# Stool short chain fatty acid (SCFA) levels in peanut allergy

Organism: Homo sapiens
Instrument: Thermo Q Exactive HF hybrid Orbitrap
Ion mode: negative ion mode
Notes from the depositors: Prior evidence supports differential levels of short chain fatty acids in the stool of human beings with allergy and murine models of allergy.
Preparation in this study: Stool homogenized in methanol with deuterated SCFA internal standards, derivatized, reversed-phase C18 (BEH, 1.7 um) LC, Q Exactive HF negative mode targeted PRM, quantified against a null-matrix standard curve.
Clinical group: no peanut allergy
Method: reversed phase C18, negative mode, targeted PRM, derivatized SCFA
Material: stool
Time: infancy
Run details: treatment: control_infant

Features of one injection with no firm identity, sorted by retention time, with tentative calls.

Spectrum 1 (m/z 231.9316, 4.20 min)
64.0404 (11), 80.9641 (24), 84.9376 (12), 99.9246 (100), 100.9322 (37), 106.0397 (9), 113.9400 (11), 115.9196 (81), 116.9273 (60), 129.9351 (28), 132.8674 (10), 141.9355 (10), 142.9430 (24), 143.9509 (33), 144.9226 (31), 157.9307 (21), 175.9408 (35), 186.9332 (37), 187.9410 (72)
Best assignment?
Likely inorganic or metal-containing ion.

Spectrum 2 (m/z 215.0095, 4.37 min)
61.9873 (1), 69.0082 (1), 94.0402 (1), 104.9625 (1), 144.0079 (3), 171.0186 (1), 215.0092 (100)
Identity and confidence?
Composition C10H3N2O4-; not identified further. A better scan would help confirm this.

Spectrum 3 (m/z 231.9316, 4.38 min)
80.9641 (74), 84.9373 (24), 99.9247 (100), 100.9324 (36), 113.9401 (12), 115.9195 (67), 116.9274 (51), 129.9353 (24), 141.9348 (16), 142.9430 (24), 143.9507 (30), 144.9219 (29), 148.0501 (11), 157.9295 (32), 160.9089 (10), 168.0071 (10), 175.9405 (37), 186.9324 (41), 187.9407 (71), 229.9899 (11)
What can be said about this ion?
Likely inorganic or metal-containing ion.

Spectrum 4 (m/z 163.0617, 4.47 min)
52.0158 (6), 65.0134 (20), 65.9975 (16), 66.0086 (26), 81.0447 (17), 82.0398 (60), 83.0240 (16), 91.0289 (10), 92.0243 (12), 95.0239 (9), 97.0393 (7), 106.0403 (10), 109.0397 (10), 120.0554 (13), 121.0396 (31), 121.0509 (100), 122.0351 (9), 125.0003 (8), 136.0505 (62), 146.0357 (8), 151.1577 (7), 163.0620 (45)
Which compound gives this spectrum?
Best ion formula, uncertain: C7H7N4O-. This spectrum alone may not be enough to confirm it.
Assigned peaks: 163.0620 precursor; 146.0357 C7H4N3O- loss of NH3; 136.0505 C6H6N3O- loss of HCN; 122.0351 C5H4N3O- loss of C2H3N; 121.0509 C5H5N4- loss of C2H2O; 121.0396 C6H5N2O- loss of CH2N2; 120.0554 C6H6N3- loss of HNCO; 109.0397 C5H5N2O- loss of C2H2N2; 106.0403 C5H4N3- loss of C2H3NO; 95.0239 C4H3N2O- loss of C3H4N2; 92.0243 C4H2N3- loss of C3H5NO; 91.0289 C5H3N2- loss of C2H4N2O; 83.0240 C3H3N2O- loss of C4H4N2; 82.0398 C3H4N3- loss of C4H3NO; 81.0447 C4H5N2- loss of C3H2N2O; 65.9975 C3NO- loss of C4H7N3; 65.0134 C3HN2- loss of C4H6N2O

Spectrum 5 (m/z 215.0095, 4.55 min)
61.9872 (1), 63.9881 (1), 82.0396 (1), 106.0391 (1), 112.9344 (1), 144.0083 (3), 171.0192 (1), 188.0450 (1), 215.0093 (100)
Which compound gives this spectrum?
Composition C10H3N2O4-; not identified further. A better scan would help confirm this.

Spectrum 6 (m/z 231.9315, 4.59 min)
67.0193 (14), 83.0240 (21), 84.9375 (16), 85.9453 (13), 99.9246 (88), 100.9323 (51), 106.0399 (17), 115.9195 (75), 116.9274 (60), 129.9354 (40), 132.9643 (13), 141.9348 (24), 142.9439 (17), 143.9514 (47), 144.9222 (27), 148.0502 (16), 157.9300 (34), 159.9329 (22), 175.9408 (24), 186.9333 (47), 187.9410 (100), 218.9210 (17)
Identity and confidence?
Likely inorganic or metal-containing ion.

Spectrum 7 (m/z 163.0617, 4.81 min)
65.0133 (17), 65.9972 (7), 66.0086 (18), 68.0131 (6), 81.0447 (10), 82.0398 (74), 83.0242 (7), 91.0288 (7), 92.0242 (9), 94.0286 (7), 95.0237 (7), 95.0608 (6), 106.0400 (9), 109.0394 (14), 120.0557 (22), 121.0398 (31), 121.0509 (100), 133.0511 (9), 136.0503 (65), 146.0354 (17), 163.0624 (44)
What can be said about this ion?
Best ion formula, uncertain: C7H7N4O-. This spectrum alone may not be enough to confirm it.
Assigned peaks: 163.0624 precursor; 146.0354 C7H4N3O- loss of NH3; 136.0503 C6H6N3O- loss of HCN; 133.0511 C6H5N4- loss of CH2O; 121.0509 C5H5N4- loss of C2H2O; 121.0398 C6H5N2O- loss of CH2N2; 120.0557 C6H6N3- loss of HNCO; 109.0394 C5H5N2O- loss of C2H2N2; 106.0400 C5H4N3- loss of C2H3NO; 95.0608 C5H7N2- loss of C2N2O; 94.0286 C5H4NO- loss of C2H3N3; 92.0242 C4H2N3- loss of C3H5NO; 83.0242 C3H3N2O- loss of C4H4N2; 82.0398 C3H4N3- loss of C4H3NO; 81.0447 C4H5N2- loss of C3H2N2O; 68.0131 C3H2NO- loss of C4H5N3; 65.0133 C3HN2- loss of C4H6N2O

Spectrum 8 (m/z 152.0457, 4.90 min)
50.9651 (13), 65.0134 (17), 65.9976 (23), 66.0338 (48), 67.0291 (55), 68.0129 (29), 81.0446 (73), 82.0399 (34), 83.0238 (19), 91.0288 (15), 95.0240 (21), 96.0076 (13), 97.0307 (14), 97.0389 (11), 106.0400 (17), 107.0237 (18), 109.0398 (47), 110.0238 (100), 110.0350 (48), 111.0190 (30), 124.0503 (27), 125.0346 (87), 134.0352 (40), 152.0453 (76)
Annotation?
Best ion formula, uncertain: C6H6N3O2-.
Assigned peaks: 152.0453 precursor; 134.0352 C6H4N3O- loss of H2O; 125.0346 C5H5N2O2- loss of HCN; 124.0503 C5H6N3O- loss of CO; 111.0190 C4H3N2O2- loss of C2H3N; 110.0350 C4H4N3O- loss of C2H2O; 110.0238 C5H4NO2- loss of CH2N2; 109.0398 C5H5N2O- loss of HNCO; 107.0237 C5H3N2O- loss of CH3NO; 106.0400 C5H4N3- loss of CH2O2; 95.0240 C4H3N2O- loss of C2H3NO; 82.0399 C3H4N3- loss of C3H2O2; 81.0446 C4H5N2- loss of C2HNO2; 67.0291 C3H3N2- loss of C3H3NO2; 66.0338 C4H4N- loss of C2H2N2O2; 65.9976 C3NO- loss of C3H6N2O; 65.0134 C3HN2- loss of C3H5NO2

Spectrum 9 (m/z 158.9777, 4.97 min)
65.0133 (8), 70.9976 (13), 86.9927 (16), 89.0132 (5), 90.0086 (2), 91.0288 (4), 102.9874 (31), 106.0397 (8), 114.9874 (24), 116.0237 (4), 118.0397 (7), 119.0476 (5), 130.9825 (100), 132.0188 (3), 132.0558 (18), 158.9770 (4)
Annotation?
Reads as magnesium adduct ion (MgC2N4O2Na-).

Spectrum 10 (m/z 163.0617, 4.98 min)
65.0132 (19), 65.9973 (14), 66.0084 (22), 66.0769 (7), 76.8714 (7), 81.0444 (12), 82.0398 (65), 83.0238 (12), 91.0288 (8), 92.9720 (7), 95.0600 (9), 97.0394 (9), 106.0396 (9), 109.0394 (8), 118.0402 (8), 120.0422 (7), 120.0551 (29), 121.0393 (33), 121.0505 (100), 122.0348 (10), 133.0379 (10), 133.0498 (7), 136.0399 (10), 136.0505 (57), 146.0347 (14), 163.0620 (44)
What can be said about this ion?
Best ion formula, uncertain: C7H7N4O-. This spectrum alone may not be enough to confirm it.
Assigned peaks: 163.0620 precursor; 146.0347 C7H4N3O- loss of NH3; 136.0505 C6H6N3O- loss of HCN; 122.0348 C5H4N3O- loss of C2H3N; 121.0505 C5H5N4- loss of C2H2O; 121.0393 C6H5N2O- loss of CH2N2; 118.0402 C6H4N3- loss of CH3NO; 109.0394 C5H5N2O- loss of C2H2N2; 97.0394 C4H5N2O- loss of C3H2N2; 83.0238 C3H3N2O- loss of C4H4N2; 82.0398 C3H4N3- loss of C4H3NO

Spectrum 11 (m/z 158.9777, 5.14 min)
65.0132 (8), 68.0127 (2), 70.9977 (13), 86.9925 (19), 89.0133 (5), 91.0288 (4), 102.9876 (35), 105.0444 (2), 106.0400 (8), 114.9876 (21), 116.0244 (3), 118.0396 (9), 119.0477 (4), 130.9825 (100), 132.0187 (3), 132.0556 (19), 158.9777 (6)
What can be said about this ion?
Reads as magnesium adduct ion (MgC2N4O2Na-).

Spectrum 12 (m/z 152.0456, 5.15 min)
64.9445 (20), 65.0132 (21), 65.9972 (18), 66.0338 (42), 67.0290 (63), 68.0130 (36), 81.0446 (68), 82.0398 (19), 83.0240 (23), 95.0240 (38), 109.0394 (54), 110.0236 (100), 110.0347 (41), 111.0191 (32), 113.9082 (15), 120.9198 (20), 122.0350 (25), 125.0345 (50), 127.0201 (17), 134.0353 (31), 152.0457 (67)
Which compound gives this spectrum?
Best ion formula, uncertain: C6H6N3O2-.
Assigned peaks: 152.0457 precursor; 134.0353 C6H4N3O- loss of H2O; 125.0345 C5H5N2O2- loss of HCN; 122.0350 C5H4N3O- loss of CH2O; 111.0191 C4H3N2O2- loss of C2H3N; 110.0347 C4H4N3O- loss of C2H2O; 110.0236 C5H4NO2- loss of CH2N2; 109.0394 C5H5N2O- loss of HNCO; 95.0240 C4H3N2O- loss of C2H3NO; 83.0240 C3H3N2O- loss of C3H3NO; 82.0398 C3H4N3- loss of C3H2O2; 81.0446 C4H5N2- loss of C2HNO2; 68.0130 C3H2NO- loss of C3H4N2O; 67.0290 C3H3N2- loss of C3H3NO2; 66.0338 C4H4N- loss of C2H2N2O2

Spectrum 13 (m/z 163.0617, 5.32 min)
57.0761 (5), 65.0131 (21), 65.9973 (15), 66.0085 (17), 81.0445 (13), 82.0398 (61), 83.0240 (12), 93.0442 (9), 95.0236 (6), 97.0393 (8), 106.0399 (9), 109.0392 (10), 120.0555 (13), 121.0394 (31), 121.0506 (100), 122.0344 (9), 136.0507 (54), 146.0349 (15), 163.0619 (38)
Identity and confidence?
Best ion formula, uncertain: C7H7N4O-. This spectrum alone may not be enough to confirm it.
Assigned peaks: 163.0619 precursor; 146.0349 C7H4N3O- loss of NH3; 136.0507 C6H6N3O- loss of HCN; 121.0506 C5H5N4- loss of C2H2O; 121.0394 C6H5N2O- loss of CH2N2; 120.0555 C6H6N3- loss of HNCO; 106.0399 C5H4N3- loss of C2H3NO; 83.0240 C3H3N2O- loss of C4H4N2; 82.0398 C3H4N3- loss of C4H3NO

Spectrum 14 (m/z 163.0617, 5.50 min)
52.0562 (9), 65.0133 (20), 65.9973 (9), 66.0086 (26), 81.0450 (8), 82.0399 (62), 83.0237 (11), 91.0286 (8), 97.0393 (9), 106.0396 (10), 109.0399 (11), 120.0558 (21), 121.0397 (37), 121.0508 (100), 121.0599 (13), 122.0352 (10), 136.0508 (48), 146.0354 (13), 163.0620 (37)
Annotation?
Best ion formula, uncertain: C7H7N4O-. This spectrum alone may not be enough to confirm it.
Assigned peaks: 163.0620 precursor; 146.0354 C7H4N3O- loss of NH3; 136.0508 C6H6N3O- loss of HCN; 122.0352 C5H4N3O- loss of C2H3N; 121.0508 C5H5N4- loss of C2H2O; 121.0397 C6H5N2O- loss of CH2N2; 120.0558 C6H6N3- loss of HNCO; 109.0399 C5H5N2O- loss of C2H2N2; 82.0399 C3H4N3- loss of C4H3NO; 81.0450 C4H5N2- loss of C3H2N2O; 65.0133 C3HN2- loss of C4H6N2O

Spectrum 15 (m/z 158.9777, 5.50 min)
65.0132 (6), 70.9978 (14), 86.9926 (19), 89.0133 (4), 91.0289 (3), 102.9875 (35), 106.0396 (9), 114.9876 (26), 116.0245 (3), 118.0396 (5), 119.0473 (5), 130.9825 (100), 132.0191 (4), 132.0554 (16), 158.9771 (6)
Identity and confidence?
Reads as magnesium adduct ion (MgC2N4O2Na-).

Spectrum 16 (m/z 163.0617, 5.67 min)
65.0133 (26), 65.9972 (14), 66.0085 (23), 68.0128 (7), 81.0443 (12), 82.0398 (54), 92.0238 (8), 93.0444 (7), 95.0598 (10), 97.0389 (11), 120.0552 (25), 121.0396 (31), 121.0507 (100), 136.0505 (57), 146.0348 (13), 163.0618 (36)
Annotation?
Best ion formula, uncertain: C7H7N4O-. This spectrum alone may not be enough to confirm it.
Assigned peaks: 163.0618 precursor; 146.0348 C7H4N3O- loss of NH3; 136.0505 C6H6N3O- loss of HCN; 121.0507 C5H5N4- loss of C2H2O; 121.0396 C6H5N2O- loss of CH2N2; 82.0398 C3H4N3- loss of C4H3NO; 65.0133 C3HN2- loss of C4H6N2O
